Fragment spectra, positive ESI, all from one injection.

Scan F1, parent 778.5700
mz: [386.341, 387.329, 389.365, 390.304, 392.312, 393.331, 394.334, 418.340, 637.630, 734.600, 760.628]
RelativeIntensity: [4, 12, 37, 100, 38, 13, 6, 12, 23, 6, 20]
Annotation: Best ion formula, uncertain: C45H81NO7P+. This scan alone may not settle the call. RT 21.7 min.
Peak formulas, by exact mass: m/z 389.365 C26H47NO+• | m/z 386.341 C26H44NO+

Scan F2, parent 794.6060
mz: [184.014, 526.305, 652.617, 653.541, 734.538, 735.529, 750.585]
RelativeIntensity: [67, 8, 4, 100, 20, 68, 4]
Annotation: Best ion formula, uncertain: C46H85NO7P+. This scan alone may not settle the call. RT 21.7 min.

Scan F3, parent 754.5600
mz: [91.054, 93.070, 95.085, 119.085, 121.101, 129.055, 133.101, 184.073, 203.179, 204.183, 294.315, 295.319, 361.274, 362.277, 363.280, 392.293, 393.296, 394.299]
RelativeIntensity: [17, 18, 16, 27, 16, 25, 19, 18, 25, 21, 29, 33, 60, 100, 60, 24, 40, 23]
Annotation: Fragments with one fitting formula: 133.101 C10H13+, 129.055 C6H9O3+, 121.101 C9H13+, 119.085 C9H11+, 95.085 C7H11+, 93.070 C7H9+, 91.054 C7H7+. RT 21.9 min.

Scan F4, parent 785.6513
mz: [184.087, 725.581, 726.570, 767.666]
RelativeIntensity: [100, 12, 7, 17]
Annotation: C45H90N2O6P+; most likely C45H89N2O6P as [M+H]+. No structure assigned. Likely class: Sphingolipids. This scan alone may not settle the call. RT 22.0 min.
Peak formulas, by exact mass: m/z 184.087 C13H12O+•

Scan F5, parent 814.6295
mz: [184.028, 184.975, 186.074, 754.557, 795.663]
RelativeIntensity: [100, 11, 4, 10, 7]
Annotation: Best ion formula, uncertain: C46H89NO8P+. This scan alone may not settle the call. RT 22.2 min.
Peak formulas, by exact mass: m/z 184.028 C8H9O3P+•

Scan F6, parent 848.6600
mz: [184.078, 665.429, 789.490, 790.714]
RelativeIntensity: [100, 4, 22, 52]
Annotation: Best ion formula, uncertain: C47H92N3NaO6P+. Another ion of the same compound would help confirm this. RT 22.2 min.

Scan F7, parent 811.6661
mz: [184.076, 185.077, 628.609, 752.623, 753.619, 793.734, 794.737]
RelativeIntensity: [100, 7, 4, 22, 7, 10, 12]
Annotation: Likely the lipid SM 42:3;O2 (C47H91N2O6P, [M+H]+). This scan alone may not settle the call. RT 22.2 min.
Peak formulas, by exact mass: m/z 184.076 C12H10NO+

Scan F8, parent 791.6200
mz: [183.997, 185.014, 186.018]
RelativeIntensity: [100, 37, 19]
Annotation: Best ion formula, uncertain: C47H84NO8+. What was isolated is the M+1 isotope of that ion. RT 22.2 min.

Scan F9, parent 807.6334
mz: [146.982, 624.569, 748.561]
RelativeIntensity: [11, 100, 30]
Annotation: A weak lead: SM 40:2;O2, C45H89N2O6P, [M+Na]+. RT 22.4 min.
Peak formulas, by exact mass: m/z 748.561 C42H80NNaO6P+ | m/z 624.569 C40H75NNaO2+ | m/z 146.982 C2H5NaO4P+

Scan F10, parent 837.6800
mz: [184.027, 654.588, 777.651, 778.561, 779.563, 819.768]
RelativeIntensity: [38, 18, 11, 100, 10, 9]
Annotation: Best ion formula, uncertain: C49H94N2O6P+. This scan alone may not settle the call. Much of the strong signal is not assigned to this ion. RT 22.5 min.

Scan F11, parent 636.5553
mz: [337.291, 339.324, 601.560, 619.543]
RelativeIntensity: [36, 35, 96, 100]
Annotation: Best ion formula, uncertain: C39H74NO5+. This scan alone may not settle the call. Much of the strong signal is not assigned to this ion. RT 22.5 min.

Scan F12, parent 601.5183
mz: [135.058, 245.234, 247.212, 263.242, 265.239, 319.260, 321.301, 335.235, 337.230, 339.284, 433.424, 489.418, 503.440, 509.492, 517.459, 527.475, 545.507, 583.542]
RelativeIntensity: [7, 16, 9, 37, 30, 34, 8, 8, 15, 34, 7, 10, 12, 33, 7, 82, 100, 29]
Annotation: Best ion formula, uncertain: C39H69O4+. Much of the strong signal is not assigned to this ion. RT 22.6 min.

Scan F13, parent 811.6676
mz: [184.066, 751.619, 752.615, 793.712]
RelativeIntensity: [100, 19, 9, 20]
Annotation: Composition C47H92N2O6P+; not identified further. This scan alone may not settle the call. RT 22.7 min.

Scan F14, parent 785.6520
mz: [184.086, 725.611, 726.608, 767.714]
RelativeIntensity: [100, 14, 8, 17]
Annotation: C45H90N2O6P+; most likely C45H89N2O6P as [M+H]+. No structure assigned. This scan alone may not settle the call. RT 22.7 min.

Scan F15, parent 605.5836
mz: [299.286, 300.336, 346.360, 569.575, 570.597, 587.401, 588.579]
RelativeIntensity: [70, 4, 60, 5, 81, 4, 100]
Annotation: Likely inorganic or metal-containing ion. This scan alone may not settle the call. RT 22.7 min.

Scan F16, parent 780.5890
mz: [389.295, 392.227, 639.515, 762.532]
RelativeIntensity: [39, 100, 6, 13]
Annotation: Best ion formula, uncertain: C45H83NO7P+. RT 22.8 min.

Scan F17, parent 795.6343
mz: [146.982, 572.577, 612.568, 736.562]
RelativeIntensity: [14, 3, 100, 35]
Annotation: C44H89N2NaO6P+; most likely C44H89N2O6P as [M+Na]+. No structure assigned. Likely class: Sphingolipids. RT 22.8 min.
Peak formulas, by exact mass: m/z 736.562 C41H80NNaO6P+ | m/z 612.568 C39H75NNaO2+ | m/z 146.982 C2H5NaO4P+

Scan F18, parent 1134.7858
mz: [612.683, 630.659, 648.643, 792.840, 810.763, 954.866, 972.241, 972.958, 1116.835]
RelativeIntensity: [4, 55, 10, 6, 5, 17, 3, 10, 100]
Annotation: Composition C60H112NO18+; not identified further. This scan alone may not settle the call. Much of the strong signal is not assigned to this ion. RT 22.8 min.

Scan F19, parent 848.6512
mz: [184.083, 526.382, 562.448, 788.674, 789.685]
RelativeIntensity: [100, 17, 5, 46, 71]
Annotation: Best ion formula, uncertain: C50H91NO7P+. This scan alone may not settle the call. RT 22.8 min.

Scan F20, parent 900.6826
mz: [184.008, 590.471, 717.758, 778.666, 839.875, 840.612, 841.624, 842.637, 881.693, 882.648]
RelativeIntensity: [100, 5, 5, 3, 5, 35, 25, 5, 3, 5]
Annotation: Best ion formula, uncertain: C54H95NO7P+. This scan alone may not settle the call. RT 22.9 min.
Peak formulas, by exact mass: m/z 590.471 C36H65NO3P+

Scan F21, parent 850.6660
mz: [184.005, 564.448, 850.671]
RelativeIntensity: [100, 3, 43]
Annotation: Composition C50H93NO7P+; not identified further. This scan alone may not settle the call. Much of the strong signal is not assigned to this ion. RT 23.0 min.

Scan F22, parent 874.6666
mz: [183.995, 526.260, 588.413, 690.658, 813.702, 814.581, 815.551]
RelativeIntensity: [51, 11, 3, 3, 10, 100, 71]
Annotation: Best ion formula, uncertain: C52H93NO7P+. This scan alone may not settle the call. RT 23.0 min.

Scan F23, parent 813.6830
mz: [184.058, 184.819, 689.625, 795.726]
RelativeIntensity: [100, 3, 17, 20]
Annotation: Best ion formula, uncertain: C47H94N2O6P+. This scan alone may not settle the call. Much of the strong signal is not assigned to this ion. RT 23.0 min.

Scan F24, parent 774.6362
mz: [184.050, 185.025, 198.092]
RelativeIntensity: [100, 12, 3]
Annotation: Best ion formula, uncertain: C44H89NO7P+. RT 23.0 min.

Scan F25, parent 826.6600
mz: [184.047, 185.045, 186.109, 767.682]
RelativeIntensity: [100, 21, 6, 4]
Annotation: Best ion formula, uncertain: C48H91NO7P+. What was isolated is the M+2 isotope of that ion. RT 23.1 min.

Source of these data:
Sample origin: Homo sapiens
Instrument: LTQ Velos ETD
Study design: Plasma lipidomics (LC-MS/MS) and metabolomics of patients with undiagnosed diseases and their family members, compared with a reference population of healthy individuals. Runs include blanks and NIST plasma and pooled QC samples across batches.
Method: LC-MS/MS lipidomics, positive mode
Clinical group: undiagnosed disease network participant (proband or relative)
Material: blood plasma
Title: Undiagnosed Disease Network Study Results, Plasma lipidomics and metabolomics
